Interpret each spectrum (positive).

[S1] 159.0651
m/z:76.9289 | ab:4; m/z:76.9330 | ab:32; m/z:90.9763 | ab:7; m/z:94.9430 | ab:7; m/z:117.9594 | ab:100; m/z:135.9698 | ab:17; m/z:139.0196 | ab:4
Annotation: Reads as inorganic or metal-containing ion. RT = 6.6 min

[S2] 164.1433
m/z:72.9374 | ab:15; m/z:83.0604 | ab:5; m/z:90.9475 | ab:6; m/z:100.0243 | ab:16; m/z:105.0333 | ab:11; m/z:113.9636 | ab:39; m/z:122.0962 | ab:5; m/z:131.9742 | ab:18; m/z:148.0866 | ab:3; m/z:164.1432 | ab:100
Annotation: Reads as inorganic or metal-containing ion. This scan alone may not settle the call. RT = 6.6 min

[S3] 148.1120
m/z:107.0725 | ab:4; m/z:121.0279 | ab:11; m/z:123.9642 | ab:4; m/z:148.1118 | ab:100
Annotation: Ion formula C10H14N+; adduct and structure open. This scan alone may not settle the call. RT = 6.5 min

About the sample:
MS platform: Q Exactive
Sample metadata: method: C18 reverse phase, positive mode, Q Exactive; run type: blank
Project: CMI - SEED - Cecum Metabolomics
